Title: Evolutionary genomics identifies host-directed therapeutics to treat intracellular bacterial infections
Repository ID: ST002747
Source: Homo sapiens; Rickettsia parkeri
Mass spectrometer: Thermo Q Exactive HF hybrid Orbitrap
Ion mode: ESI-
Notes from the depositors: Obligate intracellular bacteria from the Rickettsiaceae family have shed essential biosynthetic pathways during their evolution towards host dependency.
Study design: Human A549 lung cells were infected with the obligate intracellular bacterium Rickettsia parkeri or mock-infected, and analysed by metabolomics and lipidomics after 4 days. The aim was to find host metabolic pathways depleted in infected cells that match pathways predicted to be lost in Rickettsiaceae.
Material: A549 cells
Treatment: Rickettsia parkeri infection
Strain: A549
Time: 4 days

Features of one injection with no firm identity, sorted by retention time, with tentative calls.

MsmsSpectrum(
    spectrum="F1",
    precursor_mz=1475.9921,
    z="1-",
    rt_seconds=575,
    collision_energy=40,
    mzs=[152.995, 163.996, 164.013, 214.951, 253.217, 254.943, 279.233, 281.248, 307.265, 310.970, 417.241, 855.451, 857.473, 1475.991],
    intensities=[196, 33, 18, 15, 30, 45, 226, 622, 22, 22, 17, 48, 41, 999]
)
Ion formula probably C83H145O17P2-.
Assigned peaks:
- m/z 152.995 C3H6O5P-
- m/z 253.217 C16H29O2-
- m/z 279.233 C18H31O2-
- m/z 281.248 C18H33O2-
- m/z 1475.991 C83H145O17P2- precursor

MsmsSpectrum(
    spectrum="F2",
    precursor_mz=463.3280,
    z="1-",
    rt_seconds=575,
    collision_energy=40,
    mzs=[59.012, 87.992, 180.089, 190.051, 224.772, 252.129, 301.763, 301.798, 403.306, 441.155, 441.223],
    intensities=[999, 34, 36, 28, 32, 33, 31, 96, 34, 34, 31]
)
Ion formula probably C24H47O8-. A better scan would help confirm this.

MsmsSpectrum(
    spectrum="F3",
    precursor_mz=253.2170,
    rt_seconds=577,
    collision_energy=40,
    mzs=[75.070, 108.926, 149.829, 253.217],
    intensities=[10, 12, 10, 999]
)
The ion is C16H29O2-. A better scan would help confirm this.

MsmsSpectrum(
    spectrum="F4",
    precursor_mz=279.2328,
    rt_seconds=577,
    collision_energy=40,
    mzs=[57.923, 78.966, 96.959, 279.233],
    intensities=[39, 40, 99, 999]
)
Ion formula probably C18H31O2-. A better scan would help confirm this.

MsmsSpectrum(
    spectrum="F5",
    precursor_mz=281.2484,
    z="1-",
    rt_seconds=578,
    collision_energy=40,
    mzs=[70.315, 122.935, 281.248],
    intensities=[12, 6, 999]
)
Ion formula probably C18H33O2-. A better scan would help confirm this.

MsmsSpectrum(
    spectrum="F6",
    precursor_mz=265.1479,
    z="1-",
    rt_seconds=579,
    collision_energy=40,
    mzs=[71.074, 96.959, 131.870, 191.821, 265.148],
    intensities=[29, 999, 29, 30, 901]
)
Ion formula probably C12H25O4S-. A better scan would help confirm this.

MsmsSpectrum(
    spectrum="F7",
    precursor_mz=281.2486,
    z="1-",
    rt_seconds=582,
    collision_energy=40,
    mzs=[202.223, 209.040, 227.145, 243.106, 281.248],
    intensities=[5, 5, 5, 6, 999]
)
Ion formula probably C18H33O2-.

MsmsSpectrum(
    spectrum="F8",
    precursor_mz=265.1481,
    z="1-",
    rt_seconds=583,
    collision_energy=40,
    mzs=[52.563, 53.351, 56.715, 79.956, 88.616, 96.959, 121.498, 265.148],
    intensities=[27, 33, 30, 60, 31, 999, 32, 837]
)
Ion formula probably C12H25O4S-. A better scan would help confirm this.

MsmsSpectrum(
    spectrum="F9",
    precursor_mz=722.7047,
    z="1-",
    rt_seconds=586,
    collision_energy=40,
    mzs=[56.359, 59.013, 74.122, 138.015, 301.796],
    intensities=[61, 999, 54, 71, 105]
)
Ion formula probably C46H92NO4-.

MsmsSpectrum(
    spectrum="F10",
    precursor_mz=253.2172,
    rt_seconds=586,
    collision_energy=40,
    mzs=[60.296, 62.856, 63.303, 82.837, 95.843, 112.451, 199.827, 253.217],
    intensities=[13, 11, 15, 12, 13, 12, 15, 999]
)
Ion formula probably C16H29O2-. A better scan would help confirm this.

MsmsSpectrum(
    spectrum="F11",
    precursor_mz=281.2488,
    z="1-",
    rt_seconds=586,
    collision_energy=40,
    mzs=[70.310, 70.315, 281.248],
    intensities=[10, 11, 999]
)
Ion formula probably C18H33O2-. A better scan would help confirm this.

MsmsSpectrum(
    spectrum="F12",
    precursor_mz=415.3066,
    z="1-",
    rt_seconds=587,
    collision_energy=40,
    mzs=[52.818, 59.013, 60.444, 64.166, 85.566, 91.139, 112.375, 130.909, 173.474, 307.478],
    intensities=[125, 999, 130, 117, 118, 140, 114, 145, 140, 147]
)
Ion formula probably C23H43O6-. A better scan would help confirm this. Much of the strong signal is not assigned to this ion.

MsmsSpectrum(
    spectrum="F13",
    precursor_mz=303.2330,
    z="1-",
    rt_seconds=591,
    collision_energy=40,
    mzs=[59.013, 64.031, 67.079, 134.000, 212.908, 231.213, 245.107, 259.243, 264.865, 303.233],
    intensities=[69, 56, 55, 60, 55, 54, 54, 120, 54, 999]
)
C20H31O2-; most likely C20H32O2 as [M-H]-. No structure assigned.

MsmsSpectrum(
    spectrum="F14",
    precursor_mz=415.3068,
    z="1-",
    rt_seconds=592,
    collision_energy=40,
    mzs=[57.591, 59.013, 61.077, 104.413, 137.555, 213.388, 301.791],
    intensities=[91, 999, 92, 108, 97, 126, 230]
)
Ion formula probably C23H43O6-. A better scan would help confirm this.

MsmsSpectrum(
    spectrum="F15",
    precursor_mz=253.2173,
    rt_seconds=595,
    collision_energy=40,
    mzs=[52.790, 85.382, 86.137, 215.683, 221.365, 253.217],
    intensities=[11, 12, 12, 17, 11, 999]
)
Ion formula probably C16H29O2-. A better scan would help confirm this.

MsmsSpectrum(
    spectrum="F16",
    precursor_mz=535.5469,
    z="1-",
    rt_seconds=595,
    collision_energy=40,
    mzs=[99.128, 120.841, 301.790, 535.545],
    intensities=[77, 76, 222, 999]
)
Ion formula probably C36H71O2-.

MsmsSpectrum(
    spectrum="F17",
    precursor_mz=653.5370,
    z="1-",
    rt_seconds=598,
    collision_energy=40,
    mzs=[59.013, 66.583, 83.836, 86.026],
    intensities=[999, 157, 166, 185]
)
Ion formula probably C39H73O7-. A better scan would help confirm this.

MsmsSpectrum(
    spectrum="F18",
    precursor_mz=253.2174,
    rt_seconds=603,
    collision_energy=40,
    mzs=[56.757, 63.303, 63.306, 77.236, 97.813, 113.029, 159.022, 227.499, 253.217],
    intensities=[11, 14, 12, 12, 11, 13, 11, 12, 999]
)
Ion formula probably C16H29O2-. A better scan would help confirm this.

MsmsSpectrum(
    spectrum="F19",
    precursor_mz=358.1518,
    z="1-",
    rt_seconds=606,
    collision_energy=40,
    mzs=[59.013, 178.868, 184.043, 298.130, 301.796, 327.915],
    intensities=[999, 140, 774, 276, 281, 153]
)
Ion formula probably C16H24NO8-. Much of the strong signal is not assigned to this ion.

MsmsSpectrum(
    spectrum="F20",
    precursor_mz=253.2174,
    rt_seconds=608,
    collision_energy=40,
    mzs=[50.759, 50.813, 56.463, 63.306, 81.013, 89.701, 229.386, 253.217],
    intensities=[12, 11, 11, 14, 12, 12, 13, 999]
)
Ion formula probably C16H29O2-. A better scan would help confirm this.

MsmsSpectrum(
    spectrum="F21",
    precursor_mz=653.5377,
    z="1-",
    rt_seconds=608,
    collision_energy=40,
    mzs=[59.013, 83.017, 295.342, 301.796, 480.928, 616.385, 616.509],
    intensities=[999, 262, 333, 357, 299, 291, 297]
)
C39H73O7-; most likely C37H70O5 as [M+CH3COO]-. No structure assigned. Much of the strong signal is not assigned to this ion.

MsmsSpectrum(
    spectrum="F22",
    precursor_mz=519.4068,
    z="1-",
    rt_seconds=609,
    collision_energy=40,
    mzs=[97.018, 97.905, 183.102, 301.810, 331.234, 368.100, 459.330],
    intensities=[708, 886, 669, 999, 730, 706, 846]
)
Ion formula probably C32H55O5-. Much of the strong signal is not assigned to this ion.

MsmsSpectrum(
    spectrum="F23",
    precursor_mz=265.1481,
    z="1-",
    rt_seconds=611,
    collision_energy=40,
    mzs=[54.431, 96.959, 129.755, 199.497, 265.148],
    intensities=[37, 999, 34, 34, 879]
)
The ion is C12H25O4S-. A better scan would help confirm this.

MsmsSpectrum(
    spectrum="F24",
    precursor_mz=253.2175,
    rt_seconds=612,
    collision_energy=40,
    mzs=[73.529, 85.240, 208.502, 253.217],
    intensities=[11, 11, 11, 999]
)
Ion formula probably C16H29O2-. A better scan would help confirm this.

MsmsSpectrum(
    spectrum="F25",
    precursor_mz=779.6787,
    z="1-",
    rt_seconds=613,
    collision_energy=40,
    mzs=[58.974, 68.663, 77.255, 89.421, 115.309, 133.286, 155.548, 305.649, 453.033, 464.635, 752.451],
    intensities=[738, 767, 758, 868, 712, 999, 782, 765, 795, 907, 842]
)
Ion formula probably C48H91O7-. Much of the strong signal is not assigned to this ion.

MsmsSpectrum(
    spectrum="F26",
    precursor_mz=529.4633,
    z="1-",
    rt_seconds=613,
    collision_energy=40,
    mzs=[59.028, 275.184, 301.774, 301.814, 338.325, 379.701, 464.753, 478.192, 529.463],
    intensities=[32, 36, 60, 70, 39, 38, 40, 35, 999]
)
Ion formula probably C35H61O3-. A better scan would help confirm this.

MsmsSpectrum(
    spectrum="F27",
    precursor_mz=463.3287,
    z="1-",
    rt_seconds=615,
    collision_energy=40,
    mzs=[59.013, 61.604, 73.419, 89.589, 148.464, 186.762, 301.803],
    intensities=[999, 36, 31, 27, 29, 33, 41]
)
Ion formula probably C24H47O8-. A better scan would help confirm this.

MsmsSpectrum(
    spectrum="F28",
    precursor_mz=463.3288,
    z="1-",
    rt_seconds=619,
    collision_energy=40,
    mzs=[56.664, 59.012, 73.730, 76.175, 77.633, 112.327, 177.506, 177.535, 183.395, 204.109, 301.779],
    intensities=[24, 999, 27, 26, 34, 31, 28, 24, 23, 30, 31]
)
Ion formula probably C24H47O8-. A better scan would help confirm this.

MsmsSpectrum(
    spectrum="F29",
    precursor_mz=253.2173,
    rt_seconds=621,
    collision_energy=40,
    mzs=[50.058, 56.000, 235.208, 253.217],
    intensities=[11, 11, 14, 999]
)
Ion formula probably C16H29O2-. A better scan would help confirm this.
